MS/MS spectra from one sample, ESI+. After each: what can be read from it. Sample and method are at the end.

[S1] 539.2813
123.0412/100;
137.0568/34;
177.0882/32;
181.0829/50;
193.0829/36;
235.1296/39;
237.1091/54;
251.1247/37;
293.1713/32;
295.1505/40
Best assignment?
Tentative formulas, best first: C26H44NaO10+ 0.13. RT 8.6 min.

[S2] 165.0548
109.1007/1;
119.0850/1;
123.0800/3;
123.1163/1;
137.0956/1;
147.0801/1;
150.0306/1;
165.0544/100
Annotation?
Best ion formula, uncertain: C9H9O3+. Possibly formed in the source. RT 8.7 min.

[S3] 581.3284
123.0413/100;
181.0832/56 (C8H14NaO3+);
193.0830/46 (C9H14NaO3+);
195.0987/47 (C9H16NaO3+);
221.1143/43 (C11H18NaO3+);
235.1297/54 (C12H20NaO3+);
237.1094/62 (C11H18NaO4+);
251.1244/51 (C12H20NaO4+);
295.1520/49;
335.1834/54
Annotation?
C29H50NaO10+; most likely C29H50O10 as [M+Na]+. No structure assigned. A better scan would help confirm this. (p = 0.89). RT 8.7 min.

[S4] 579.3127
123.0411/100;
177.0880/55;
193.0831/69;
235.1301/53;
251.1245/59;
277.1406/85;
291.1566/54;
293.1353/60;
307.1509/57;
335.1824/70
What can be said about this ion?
Tentative formulas, best first: C29H48NaO10+ 0.13. RT 8.8 min.

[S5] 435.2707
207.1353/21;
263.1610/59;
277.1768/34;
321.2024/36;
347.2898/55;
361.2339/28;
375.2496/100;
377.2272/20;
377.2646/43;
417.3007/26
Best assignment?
Tentative formulas, best first: C23H40NaO6+ 0.10. Mass differences fit C2H4O2 to 375.2496. RT 9.0 min.

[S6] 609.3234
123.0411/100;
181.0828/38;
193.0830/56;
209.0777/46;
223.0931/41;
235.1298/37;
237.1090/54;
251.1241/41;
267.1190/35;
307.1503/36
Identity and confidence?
Tentative formulas, best first: C30H50NaO11+ 0.12. RT 9.1 min.

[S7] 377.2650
95.0851/2 (C7H11+);
109.1008/3 (C8H13+);
121.1007/2 (C9H13+);
123.0801/3;
123.1165/2 (C9H15+);
263.1611/22 (C14H24NaO3+);
277.1768/5 (C15H26NaO3+);
317.2075/3 (C18H30NaO3+ loss of C3H8O);
319.2232/17 (C18H32NaO3+ loss of C3H6O);
377.2646/100 (C21H38NaO4+ precursor)
What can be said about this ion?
C21H38NaO4+; most likely C21H38O4 as [M+Na]+. No structure assigned. (p = 0.79). RT 9.2 min.

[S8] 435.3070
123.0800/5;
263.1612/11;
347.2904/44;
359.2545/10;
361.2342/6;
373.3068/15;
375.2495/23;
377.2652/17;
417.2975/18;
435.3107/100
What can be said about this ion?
Tentative formulas, best first: C21H43N2O7+ 0.57; C24H44NaO5+ 0.16. Top candidate: [M+H]+ of C21H42N2O7. Under C21H43N2O7+: main product ions: 417.2975 C21H41N2O6+, 377.2652 C18H37N2O6+, 375.2495 C18H35N2O6+, 373.3068 C20H41N2O4+, 361.2342 C17H33N2O6+, 359.2545 C18H35N2O5+, 347.2904 C18H39N2O4+, 263.1612 C11H23N2O5+. Mass differences fit H2O to 417.2975. RT 9.4 min.

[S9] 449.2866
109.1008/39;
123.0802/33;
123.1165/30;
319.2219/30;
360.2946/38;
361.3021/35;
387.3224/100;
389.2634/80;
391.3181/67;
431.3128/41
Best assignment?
Mass differences fit C2H4O2 to 389.2634. By mass alone: 123.1165 C9H15+, 109.1008 C8H13+. RT 9.8 min.

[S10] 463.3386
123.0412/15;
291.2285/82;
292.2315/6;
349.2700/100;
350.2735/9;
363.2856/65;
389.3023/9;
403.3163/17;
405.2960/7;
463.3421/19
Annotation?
Tentative formulas, best first: C23H47N2O7+ 0.18; C26H48NaO5+ 0.09. Mass differences fit C2H4O2 to 403.3163. RT 10.0 min.

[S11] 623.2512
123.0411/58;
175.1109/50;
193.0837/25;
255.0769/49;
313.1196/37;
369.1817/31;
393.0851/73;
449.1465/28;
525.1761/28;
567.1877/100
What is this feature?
Tentative formulas, best first: C25H44NaO16+ 0.18. Mass differences fit C4H8 to 567.1877. RT 10.1 min.

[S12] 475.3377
109.0985/1;
123.0776/2;
361.2334/1 (C20H34NaO4+);
387.3219/17;
388.3250/1;
413.3376/5 (C26H46NaO2+ loss of CH2O3);
415.2780/1 (C24H40NaO4+ loss of C3H8O);
417.2968/4;
457.3262/9 (C27H46NaO4+ loss of H2O);
475.3397/100 (C27H48NaO5+ precursor)
Identity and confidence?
C27H48NaO5+; most likely C27H48O5 as [M+Na]+. No structure assigned. (p = 0.79). RT 10.1 min.

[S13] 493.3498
109.1007/53 (C8H13+);
123.0413/43;
123.0801/41;
123.1164/40 (C9H15+);
361.2703/59 (C21H38NaO3+);
375.2857/83;
377.2648/46 (C21H38NaO4+);
391.2800/61;
457.3681/42;
493.3445/100 (C27H50NaO6+ precursor)
Annotation?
Best ion formula, uncertain: C27H50NaO6+. Another ion of the same compound would help confirm this. (p = 0.69). RT 10.2 min.

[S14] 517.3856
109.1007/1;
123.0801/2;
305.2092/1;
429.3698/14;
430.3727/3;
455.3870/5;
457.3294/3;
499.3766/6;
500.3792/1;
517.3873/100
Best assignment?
Tentative formulas, best first: C30H54NaO5+ 0.18. Mass differences fit H2O to 499.3766. By mass alone: 109.1007 C8H13+. RT 10.3 min.

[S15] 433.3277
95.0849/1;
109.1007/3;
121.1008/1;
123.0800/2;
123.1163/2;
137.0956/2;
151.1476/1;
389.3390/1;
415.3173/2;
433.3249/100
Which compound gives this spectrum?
Tentative formulas, best first: C27H45O4+ 0.66; C22H45N2O6+ 0.18; C25H46NaO4+ 0.11. Under C27H45O4+: fragments: 415.3173 C27H43O3+, 389.3390 C26H45O2+, 151.1476 C11H19+, 137.0956 C9H13O+, 123.1163 C9H15+, 121.1008 C9H13+, 109.1007 C8H13+, 95.0849 C7H11+. Mass differences fit H2O to 415.3173, CO2 to 389.3390. RT 10.4 min.

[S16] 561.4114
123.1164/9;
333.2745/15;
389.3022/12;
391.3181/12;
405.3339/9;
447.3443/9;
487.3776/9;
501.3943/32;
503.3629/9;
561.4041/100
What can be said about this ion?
By mass alone: 123.1164 C9H15+. RT 10.5 min.

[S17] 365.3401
83.0852/29 (C6H11+);
95.0852/47 (C7H11+);
109.1008/100 (C8H13+);
113.0593/50 (C6H9O2+);
123.0801/62;
123.1165/97 (C9H15+);
137.1323/36 (C10H17+);
149.1322/39 (C11H17+);
151.1479/41 (C11H19+);
155.1066/40 (C9H15O2+)
Annotation?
Tentatively the lipid FA 24:2 (C24H44O2, [M+H]+). (p = 0.57). RT 10.7 min.

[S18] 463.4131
95.0850/38 (C7H11+);
109.1007/100 (C8H13+);
111.1164/36 (C8H15+);
121.1007/31 (C9H13+);
123.1164/85 (C9H15+);
137.0956/32 (C9H13O+);
137.1322/38 (C10H17+);
149.1319/30 (C11H17+);
151.1476/40 (C11H19+);
155.1061/31 (C9H15O2+)
What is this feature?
Best ion formula, uncertain: C30H55O3+. (p = 0.88). RT 11.0 min.

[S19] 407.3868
69.0702/24 (C5H9+);
83.0850/37 (C6H11+);
95.0848/47 (C7H11+);
97.1006/36 (C7H13+);
109.1007/67 (C8H13+);
111.1164/28 (C8H15+);
123.0796/31;
123.1164/100 (C9H15+);
137.1317/39 (C10H17+);
151.1478/32 (C11H19+)
What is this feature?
Probably FA 27:2, C27H50O2, as [M+H]+. (p = 0.71). RT 11.1 min.

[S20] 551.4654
83.0852/17 (C6H11+);
95.0851/19 (C7H11+);
109.1007/48 (C8H13+);
123.1164/29 (C9H15+);
137.0959/18 (C9H13O+);
137.1322/18 (C10H17+);
151.1475/27 (C11H19+);
155.1064/24 (C9H15O2+);
183.0623/100;
495.2642/20
Annotation?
Best ion formula, uncertain: C29H63N2O7+. Another ion of the same compound would help confirm this. (p = 0.51). RT 11.2 min.

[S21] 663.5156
123.0413/46;
137.0569/17 (C6H10NaO2+);
197.0771/23 (C8H14NaO4+);
417.3696/60;
431.3839/27;
475.4115/66;
489.4274/100;
495.2638/38;
545.4506/17;
603.4932/21 (C36H68NaO5+ loss of C2H4O2)
Annotation?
Best ion formula, uncertain: C38H72NaO7+. Another ion of the same compound would help confirm this. (p = 0.67). RT 11.3 min.

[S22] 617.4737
193.0838/16 (C9H14NaO3+);
447.3807/21;
487.4152/37 (C32H55O3+);
515.4791/19;
529.4484/24 (C31H61O6+ loss of C5H5Na);
543.4399/31;
555.5169/61;
557.4549/100;
559.4298/19;
599.4828/43
What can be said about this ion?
C36H66NaO6+; most likely C36H66O6 as [M+Na]+. No structure assigned. A better scan would help confirm this. (p = 0.83). RT 11.3 min.

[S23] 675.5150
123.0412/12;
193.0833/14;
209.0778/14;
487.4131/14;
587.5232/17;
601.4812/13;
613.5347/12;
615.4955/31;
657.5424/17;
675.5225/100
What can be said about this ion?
Mass differences fit C2H4O2 to 615.4955. RT 11.4 min.

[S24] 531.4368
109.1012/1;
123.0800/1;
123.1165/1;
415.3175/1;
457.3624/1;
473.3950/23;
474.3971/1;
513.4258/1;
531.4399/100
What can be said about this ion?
Tentative formulas, best first: C29H59N2O6+ 0.78; C32H60NaO4+ 0.14. Top candidate: [M+H]+ of C29H58N2O6. RT 11.4 min.

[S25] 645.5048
473.3940/22;
487.4102/23;
531.4374/22;
545.4528/26;
557.5287/100;
571.4696/34;
583.5473/30;
585.4841/82 (C36H66NaO4+ loss of C2H4O2);
587.4540/28;
627.5315/42
What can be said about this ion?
Best ion formula, uncertain: C38H70NaO6+. A better scan would help confirm this. (p = 0.68). RT 11.5 min.

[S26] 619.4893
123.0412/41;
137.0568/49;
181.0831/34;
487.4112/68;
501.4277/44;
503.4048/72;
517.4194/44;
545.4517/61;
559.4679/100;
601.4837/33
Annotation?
Mass differences fit C2H4O2 to 559.4679. RT 11.6 min.

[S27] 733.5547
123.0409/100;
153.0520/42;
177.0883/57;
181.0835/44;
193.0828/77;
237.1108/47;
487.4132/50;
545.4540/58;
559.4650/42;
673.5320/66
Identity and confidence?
Mass differences fit C2H4O2 to 673.5320. RT 11.6 min.

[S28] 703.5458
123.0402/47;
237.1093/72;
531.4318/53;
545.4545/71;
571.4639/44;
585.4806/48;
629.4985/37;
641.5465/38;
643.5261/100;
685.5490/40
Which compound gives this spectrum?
Mass differences fit C2H4O2 to 643.5261. RT 11.6 min.

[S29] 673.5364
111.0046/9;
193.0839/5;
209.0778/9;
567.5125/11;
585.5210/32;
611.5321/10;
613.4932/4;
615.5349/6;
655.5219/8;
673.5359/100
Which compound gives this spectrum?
Tentative formulas, best first: C40H74NaO6+ 0.12. Mass differences fit H2O to 655.5219. RT 11.8 min.

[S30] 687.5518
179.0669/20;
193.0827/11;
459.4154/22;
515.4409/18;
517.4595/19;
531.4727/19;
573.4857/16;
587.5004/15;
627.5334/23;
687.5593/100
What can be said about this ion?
Mass differences fit C2H4O2 to 627.5334. RT 11.8 min.

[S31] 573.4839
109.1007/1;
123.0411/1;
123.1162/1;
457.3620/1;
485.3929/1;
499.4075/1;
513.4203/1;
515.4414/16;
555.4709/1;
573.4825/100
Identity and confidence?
Tentative formulas, best first: C35H66NaO4+ 0.19. By mass alone: 109.1007 C8H13+. RT 12.0 min.

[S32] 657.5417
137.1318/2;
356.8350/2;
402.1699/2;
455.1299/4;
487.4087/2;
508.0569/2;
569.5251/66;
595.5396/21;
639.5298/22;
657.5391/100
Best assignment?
Likely inorganic or metal-containing ion. (p = 0.80). RT 12.3 min.

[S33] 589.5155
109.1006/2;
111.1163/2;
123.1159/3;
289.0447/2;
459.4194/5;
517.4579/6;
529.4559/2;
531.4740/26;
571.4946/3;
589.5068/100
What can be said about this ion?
By mass alone: 123.1159 C9H15+, 111.1163 C8H15+, 109.1006 C8H13+. RT 12.4 min.

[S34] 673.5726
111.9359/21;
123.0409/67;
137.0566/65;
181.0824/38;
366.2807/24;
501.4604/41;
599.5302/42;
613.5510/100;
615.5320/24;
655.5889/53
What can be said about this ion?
Best ion formula, uncertain: C38H77N2O7+. Another ion of the same compound would help confirm this. RT 13.6 min.

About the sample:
Instrument: LTQ Orbitrap Elite
Material: sea spray aerosol on filter
Run type: standard
Project: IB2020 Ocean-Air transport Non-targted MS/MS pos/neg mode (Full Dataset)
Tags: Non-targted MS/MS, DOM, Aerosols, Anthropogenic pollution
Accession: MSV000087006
